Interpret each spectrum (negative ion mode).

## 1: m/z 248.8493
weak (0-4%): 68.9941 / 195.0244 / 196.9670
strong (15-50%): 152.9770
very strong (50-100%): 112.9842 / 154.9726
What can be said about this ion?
Reads as inorganic or metal-containing ion. The spectrum may be mixed. Eluted at 26.5 min. CE 21.5.

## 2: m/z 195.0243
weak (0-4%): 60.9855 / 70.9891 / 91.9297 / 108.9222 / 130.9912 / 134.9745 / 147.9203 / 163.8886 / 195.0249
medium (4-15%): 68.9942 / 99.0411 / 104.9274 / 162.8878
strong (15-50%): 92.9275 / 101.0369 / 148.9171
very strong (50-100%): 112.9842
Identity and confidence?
Reads as inorganic or metal-containing ion. The spectrum may be mixed. Eluted at 26.5 min. CE 21.5.

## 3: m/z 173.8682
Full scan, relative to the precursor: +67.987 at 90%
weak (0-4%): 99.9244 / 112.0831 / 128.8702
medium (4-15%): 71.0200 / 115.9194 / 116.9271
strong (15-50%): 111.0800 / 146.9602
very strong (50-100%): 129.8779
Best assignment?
Reads as inorganic or metal-containing ion. Eluted at 26.5 min. CE 21.5.

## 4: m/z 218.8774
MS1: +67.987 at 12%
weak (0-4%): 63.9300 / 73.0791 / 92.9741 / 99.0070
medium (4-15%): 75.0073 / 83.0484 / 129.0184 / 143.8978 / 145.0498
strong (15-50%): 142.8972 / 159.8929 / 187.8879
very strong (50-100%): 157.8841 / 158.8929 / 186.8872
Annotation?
Reads as inorganic or metal-containing ion. Eluted at 26.5 min. CE 21.5.

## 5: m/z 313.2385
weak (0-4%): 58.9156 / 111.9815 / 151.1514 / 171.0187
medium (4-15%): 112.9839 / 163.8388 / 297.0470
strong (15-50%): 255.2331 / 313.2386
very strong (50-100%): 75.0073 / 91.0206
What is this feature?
Likely formula C18H34O4 ([M-H]-, ion C18H33O4-). Much of the strong signal is not assigned to this ion. The spectrum may be mixed. Eluted at 26.5 min. CE 21.5.

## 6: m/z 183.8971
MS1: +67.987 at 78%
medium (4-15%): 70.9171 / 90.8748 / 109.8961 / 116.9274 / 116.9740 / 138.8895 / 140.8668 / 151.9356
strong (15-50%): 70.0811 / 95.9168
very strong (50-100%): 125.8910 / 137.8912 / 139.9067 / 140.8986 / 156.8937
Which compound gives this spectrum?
Reads as inorganic or metal-containing ion. Eluted at 26.5 min. CE 21.5.

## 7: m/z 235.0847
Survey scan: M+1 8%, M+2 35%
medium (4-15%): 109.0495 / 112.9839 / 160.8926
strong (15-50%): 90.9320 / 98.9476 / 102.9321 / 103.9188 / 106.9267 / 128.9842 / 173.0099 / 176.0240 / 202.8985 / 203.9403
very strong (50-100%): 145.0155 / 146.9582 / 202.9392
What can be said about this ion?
Reads as inorganic or metal-containing ion. This scan alone may not settle the call. Eluted at 26.5 min. CE 21.5.

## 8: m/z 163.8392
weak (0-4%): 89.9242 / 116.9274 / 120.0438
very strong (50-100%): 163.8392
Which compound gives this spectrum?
Reads as inorganic or metal-containing ion. This scan alone may not settle the call. Eluted at 26.5 min. CE 21.5.

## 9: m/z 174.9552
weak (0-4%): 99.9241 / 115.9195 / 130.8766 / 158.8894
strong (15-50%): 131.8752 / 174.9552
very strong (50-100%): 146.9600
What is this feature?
Reads as inorganic or metal-containing ion. Eluted at 26.5 min. CE 21.5.

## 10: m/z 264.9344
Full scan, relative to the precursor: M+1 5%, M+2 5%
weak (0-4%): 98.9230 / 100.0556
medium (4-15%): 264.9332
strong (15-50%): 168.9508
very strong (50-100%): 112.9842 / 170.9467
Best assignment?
Reads as inorganic or metal-containing ion. Eluted at 26.5 min. CE 21.5.

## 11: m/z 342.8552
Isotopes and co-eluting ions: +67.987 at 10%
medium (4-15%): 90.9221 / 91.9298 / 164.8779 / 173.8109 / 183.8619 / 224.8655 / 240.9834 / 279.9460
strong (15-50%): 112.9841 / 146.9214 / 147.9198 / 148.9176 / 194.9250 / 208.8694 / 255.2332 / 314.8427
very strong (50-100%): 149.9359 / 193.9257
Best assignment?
Reads as inorganic or metal-containing ion. Eluted at 26.5 min. CE 21.5.

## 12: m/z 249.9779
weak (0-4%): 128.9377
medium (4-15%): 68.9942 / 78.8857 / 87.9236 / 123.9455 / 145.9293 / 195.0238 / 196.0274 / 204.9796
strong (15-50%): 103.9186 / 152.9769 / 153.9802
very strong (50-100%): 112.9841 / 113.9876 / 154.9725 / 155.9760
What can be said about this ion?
Reads as inorganic or metal-containing ion. The spectrum may be mixed. Eluted at 26.5 min. CE 21.5.

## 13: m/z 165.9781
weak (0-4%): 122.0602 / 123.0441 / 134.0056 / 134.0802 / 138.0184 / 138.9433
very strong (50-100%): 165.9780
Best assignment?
Reads as inorganic or metal-containing ion. This scan alone may not settle the call. The spectrum may be mixed. Eluted at 26.5 min. CE 21.5.

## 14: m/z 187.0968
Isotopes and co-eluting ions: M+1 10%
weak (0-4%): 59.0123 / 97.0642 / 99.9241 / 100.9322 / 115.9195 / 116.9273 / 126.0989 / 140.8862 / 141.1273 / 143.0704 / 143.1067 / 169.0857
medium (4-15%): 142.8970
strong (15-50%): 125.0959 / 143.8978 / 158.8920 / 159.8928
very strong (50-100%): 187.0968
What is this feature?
Reads as inorganic or metal-containing ion. This scan alone may not settle the call. Eluted at 26.5 min. CE 21.5.

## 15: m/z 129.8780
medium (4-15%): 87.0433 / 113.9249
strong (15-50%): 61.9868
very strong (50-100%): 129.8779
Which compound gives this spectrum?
Reads as inorganic or metal-containing ion. This scan alone may not settle the call. Eluted at 26.5 min. CE 21.5.

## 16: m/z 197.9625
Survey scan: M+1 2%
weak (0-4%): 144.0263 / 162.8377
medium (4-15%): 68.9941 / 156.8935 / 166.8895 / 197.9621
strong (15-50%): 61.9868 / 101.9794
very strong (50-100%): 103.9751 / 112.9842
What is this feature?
Reads as inorganic or metal-containing ion. Eluted at 26.5 min. CE 21.5.

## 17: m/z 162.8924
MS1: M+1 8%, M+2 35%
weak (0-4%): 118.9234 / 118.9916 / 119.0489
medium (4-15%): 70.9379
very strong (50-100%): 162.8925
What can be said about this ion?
Reads as inorganic or metal-containing ion. This scan alone may not settle the call. Eluted at 26.5 min. CE 21.5.

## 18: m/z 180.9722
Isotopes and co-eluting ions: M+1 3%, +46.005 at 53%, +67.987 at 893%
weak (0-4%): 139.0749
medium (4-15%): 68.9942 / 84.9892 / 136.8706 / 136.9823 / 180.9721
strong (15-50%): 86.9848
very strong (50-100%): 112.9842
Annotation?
Reads as inorganic or metal-containing ion. Eluted at 26.5 min. CE 21.5.

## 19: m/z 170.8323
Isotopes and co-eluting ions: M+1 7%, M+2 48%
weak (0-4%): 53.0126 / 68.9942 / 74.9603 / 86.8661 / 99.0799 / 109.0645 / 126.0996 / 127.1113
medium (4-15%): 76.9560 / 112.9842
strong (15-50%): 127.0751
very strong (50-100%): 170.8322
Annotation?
Reads as inorganic or metal-containing ion. Eluted at 26.5 min. CE 21.5.

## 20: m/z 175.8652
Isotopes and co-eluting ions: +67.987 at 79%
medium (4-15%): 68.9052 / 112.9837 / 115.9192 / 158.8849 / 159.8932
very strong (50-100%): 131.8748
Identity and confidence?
Reads as inorganic or metal-containing ion. Eluted at 26.5 min. CE 21.5.

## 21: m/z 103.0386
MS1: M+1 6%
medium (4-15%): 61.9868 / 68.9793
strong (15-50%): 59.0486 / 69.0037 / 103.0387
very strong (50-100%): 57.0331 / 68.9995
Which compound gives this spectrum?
Precursor loses CO2 to 59.0486, CH2O2 to 57.0331. Formula: undetermined. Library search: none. Eluted at 26.5 min. CE 21.5.

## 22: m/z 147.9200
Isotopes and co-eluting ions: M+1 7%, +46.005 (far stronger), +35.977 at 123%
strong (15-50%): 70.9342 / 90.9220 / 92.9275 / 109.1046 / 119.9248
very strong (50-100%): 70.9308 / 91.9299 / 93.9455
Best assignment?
Reads as inorganic or metal-containing ion. Eluted at 26.5 min. CE 21.5.

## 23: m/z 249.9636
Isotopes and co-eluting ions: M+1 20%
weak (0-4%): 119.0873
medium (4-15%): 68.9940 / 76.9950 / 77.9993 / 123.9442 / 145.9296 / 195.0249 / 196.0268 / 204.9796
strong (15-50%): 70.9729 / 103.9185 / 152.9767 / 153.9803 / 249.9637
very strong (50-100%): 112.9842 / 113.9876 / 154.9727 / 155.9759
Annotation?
Reads as inorganic or metal-containing ion. Eluted at 26.5 min. CE 21.5.

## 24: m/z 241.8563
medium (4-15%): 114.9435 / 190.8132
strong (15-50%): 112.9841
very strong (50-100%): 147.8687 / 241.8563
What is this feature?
Reads as inorganic or metal-containing ion. Eluted at 26.5 min. CE 21.5.

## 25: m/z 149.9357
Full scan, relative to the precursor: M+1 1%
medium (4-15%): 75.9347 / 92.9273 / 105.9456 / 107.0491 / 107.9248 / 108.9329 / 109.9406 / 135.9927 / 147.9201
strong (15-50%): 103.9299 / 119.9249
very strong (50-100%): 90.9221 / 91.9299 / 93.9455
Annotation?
Reads as inorganic or metal-containing ion. Eluted at 26.5 min. CE 21.5.

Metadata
Organism: Solanum lycopersicum
Mass spectrometer: Thermo Q Exactive Plus Orbitrap
Study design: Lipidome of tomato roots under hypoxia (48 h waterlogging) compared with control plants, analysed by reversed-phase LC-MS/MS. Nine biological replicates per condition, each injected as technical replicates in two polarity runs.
Strain: Moneymaker
Method: C30 reversed phase, negative mode
Treatment: hypoxia (48 h waterlogging)
Extract: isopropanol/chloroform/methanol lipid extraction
Material: roots
Dataset: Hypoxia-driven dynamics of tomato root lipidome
